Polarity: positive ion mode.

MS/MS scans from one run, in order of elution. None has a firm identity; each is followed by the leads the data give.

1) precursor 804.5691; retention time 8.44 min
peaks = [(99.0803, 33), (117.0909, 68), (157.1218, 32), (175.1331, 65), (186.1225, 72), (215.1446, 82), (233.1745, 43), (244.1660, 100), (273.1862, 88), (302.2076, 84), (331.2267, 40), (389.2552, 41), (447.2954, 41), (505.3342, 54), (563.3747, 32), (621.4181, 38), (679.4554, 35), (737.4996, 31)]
Fragments with one fitting formula: 117.0909 C6H13O2+, 99.0803 C6H11O+.

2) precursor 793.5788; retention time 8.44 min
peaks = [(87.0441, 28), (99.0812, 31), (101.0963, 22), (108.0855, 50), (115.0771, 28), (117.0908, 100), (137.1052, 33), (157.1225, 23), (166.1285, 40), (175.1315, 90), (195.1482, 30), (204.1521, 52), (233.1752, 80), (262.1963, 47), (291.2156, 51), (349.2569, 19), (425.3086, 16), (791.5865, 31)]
Fragments with one fitting formula: 157.1225 C9H17O2+, 117.0908 C6H13O2+, 101.0963 C6H13O+, 87.0441 C4H7O2+.

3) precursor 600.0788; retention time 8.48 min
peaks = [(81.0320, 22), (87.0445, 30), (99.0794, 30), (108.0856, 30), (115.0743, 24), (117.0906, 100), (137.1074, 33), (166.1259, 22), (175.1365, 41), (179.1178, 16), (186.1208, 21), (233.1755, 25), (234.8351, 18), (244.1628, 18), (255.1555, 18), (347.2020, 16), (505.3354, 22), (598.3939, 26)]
Fragments with one fitting formula: 137.1074 C8H13N2+, 87.0445 C4H7O2+.

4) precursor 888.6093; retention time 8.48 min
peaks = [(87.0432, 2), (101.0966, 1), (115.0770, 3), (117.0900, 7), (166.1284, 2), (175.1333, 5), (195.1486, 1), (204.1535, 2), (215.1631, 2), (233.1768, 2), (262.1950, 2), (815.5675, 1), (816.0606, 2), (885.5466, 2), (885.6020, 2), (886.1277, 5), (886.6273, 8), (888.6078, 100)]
Fragments with one fitting formula: 101.0966 C6H13O+, 87.0432 C4H7O2+.

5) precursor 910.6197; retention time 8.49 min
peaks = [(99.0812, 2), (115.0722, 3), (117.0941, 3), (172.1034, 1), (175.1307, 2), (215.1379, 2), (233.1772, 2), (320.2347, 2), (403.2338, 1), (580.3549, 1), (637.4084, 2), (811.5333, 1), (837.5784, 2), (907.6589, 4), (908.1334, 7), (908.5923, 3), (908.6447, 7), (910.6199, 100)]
Not annotated.

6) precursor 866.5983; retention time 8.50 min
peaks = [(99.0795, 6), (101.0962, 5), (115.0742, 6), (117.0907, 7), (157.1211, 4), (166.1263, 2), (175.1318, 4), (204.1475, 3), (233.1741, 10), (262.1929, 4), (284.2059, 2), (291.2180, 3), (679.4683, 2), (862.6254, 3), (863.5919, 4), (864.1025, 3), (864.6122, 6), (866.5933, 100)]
Fragments with one fitting formula: 117.0907 C6H13O2+, 101.0962 C6H13O+.

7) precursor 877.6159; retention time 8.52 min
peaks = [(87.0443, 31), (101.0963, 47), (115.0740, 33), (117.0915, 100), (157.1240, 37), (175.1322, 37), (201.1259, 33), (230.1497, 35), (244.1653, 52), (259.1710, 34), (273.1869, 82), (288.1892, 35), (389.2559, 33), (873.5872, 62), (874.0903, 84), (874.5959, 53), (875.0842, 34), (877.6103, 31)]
Fragments with one fitting formula: 117.0915 C6H13O2+, 101.0963 C6H13O+, 87.0443 C4H7O2+.

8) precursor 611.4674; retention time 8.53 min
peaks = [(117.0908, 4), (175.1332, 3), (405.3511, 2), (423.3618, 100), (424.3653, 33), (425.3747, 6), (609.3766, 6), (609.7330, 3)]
Ion C39H63O5+, likely [M+H]+ of C39H62O5; structure open. Confidence 0.88.
Fragment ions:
  117.0908: C6H13O2+
  423.3618: C30H47O+
